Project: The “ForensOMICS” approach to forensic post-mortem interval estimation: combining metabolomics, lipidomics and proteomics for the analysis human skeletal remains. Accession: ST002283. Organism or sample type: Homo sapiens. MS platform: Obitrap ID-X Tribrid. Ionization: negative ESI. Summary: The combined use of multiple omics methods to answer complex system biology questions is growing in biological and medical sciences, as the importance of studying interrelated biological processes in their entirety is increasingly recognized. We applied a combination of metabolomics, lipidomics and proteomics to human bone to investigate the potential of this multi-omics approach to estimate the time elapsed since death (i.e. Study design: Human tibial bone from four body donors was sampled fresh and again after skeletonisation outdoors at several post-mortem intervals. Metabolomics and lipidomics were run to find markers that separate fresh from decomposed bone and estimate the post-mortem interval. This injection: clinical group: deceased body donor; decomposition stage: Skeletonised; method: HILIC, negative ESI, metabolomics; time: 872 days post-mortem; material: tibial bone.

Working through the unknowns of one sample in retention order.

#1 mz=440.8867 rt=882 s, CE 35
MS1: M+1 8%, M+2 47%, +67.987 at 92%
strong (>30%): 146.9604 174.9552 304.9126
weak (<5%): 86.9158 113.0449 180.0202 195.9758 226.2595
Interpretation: Reads as inorganic or metal-containing ion. A better scan would help confirm this. Confidence 0.78.

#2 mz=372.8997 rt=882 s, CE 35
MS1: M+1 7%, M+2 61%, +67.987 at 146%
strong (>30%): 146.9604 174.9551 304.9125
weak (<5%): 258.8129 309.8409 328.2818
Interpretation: Reads as inorganic or metal-containing ion. Confidence 0.80.

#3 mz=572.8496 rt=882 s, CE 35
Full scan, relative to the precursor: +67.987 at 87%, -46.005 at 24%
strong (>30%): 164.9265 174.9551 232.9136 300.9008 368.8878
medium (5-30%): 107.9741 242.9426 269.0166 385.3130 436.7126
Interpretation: Reads as inorganic or metal-containing ion. Confidence 0.80.

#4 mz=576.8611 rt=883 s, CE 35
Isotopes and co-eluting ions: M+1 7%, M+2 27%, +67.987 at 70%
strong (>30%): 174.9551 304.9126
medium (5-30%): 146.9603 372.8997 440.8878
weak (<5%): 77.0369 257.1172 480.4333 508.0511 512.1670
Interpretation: Reads as inorganic or metal-containing ion. Confidence 0.80.

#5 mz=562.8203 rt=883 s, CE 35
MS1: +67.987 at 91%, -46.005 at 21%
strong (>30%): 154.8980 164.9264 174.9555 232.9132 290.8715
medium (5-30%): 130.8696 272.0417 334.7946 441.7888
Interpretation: Reads as inorganic or metal-containing ion. Confidence 0.80.

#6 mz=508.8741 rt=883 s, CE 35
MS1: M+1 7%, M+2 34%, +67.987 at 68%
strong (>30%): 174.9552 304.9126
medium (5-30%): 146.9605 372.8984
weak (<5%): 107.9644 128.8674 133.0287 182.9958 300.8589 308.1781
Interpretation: Reads as inorganic or metal-containing ion. Confidence 0.80.

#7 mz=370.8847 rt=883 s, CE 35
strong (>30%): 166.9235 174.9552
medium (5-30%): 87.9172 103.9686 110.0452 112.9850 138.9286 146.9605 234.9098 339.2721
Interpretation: Reads as inorganic or metal-containing ion. Confidence 0.65. The spectrum may be mixed.

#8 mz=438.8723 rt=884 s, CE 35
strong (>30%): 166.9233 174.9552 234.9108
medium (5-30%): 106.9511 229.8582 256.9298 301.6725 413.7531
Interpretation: Reads as inorganic or metal-containing ion. A better scan would help confirm this. Confidence 0.78. The spectrum may be mixed.

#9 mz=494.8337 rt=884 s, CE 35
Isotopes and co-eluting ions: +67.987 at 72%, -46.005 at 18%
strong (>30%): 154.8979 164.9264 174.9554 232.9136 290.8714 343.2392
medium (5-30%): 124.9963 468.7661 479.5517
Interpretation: Reads as inorganic or metal-containing ion. Confidence 0.80.

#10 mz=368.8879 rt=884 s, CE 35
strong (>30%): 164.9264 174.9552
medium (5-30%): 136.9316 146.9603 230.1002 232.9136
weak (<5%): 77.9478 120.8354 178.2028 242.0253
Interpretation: Reads as inorganic or metal-containing ion. Confidence 0.80. The spectrum may be mixed.

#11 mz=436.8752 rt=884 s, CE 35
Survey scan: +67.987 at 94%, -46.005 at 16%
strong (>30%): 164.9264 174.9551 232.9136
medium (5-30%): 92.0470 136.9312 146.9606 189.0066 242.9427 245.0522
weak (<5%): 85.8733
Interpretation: Reads as inorganic or metal-containing ion. Confidence 0.80.

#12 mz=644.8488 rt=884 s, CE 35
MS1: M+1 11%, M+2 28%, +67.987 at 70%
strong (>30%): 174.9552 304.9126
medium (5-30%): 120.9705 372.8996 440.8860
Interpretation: Reads as inorganic or metal-containing ion. Confidence 0.80.

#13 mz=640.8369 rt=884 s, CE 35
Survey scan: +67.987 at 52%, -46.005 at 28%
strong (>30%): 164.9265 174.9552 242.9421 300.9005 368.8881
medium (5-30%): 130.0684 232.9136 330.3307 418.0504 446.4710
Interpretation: Reads as inorganic or metal-containing ion. Confidence 0.80.

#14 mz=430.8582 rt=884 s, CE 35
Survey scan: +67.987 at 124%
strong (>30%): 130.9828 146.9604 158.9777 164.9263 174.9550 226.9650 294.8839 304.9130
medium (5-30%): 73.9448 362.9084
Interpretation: Reads as inorganic or metal-containing ion. Confidence 0.80.

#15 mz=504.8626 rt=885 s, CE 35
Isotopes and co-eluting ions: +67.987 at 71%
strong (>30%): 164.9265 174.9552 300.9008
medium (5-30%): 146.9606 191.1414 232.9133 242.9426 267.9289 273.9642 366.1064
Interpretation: Reads as inorganic or metal-containing ion. Confidence 0.80.

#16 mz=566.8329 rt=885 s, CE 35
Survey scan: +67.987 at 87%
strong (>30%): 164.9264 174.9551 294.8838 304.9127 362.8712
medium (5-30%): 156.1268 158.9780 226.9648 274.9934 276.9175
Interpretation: Reads as inorganic or metal-containing ion. Confidence 0.80.

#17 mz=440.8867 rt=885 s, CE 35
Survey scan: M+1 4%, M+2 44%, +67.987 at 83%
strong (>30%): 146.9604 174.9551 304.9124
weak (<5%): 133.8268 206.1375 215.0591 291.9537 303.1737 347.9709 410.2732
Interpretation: Reads as inorganic or metal-containing ion. A better scan would help confirm this. Confidence 0.78.

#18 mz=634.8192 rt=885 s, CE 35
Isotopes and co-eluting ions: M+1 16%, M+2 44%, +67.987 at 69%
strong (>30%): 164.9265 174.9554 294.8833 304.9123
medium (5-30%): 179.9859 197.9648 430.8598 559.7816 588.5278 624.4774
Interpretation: Reads as inorganic or metal-containing ion. Confidence 0.80.

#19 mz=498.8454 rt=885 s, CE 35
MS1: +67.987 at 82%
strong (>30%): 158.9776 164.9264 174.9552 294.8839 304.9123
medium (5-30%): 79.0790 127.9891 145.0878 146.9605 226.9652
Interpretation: Reads as inorganic or metal-containing ion. Confidence 0.80.

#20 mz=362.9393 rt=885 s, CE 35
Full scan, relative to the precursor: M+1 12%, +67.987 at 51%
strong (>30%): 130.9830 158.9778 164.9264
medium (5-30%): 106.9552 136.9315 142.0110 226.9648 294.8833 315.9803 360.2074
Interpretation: Reads as inorganic or metal-containing ion. Confidence 0.80.

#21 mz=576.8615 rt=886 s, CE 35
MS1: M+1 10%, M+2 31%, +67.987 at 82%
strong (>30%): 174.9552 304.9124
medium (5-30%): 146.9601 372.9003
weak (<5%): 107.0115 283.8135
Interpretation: Reads as inorganic or metal-containing ion. Confidence 0.80.

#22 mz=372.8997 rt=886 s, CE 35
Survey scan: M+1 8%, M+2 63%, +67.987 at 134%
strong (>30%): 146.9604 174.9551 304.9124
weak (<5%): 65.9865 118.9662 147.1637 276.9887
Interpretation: Reads as inorganic or metal-containing ion. Confidence 0.80.

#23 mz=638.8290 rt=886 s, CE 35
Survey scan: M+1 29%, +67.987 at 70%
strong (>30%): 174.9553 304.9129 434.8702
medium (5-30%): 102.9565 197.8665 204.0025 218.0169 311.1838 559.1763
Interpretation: Reads as inorganic or metal-containing ion. Confidence 0.80.

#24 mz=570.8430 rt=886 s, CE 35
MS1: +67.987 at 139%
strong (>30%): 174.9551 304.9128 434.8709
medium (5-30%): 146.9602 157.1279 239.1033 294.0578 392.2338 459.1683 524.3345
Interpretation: Reads as inorganic or metal-containing ion. Confidence 0.80.

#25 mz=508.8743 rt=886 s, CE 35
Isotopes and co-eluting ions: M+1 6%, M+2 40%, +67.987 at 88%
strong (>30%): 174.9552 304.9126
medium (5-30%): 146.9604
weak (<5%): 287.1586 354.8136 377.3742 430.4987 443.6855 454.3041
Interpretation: Reads as inorganic or metal-containing ion. Confidence 0.80.

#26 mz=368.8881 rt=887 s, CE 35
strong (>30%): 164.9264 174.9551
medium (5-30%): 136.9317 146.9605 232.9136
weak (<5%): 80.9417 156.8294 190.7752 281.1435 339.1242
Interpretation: Reads as inorganic or metal-containing ion. Confidence 0.80. The spectrum may be mixed.

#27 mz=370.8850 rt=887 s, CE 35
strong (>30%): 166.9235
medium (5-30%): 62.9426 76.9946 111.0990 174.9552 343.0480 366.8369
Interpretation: Reads as inorganic or metal-containing ion. Confidence 0.65. The spectrum may be mixed.

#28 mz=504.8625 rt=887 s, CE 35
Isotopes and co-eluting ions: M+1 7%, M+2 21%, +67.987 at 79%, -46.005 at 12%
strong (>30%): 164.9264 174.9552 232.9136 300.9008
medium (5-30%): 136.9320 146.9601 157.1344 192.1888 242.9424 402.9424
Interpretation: Reads as inorganic or metal-containing ion. Confidence 0.80.

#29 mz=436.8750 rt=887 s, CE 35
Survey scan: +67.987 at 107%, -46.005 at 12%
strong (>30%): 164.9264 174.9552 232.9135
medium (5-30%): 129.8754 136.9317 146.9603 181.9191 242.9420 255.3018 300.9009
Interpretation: Reads as inorganic or metal-containing ion. Confidence 0.80.

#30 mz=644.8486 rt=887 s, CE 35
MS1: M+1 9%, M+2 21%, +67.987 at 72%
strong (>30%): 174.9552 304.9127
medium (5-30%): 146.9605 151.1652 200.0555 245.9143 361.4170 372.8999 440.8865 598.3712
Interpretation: Reads as inorganic or metal-containing ion. Confidence 0.80.
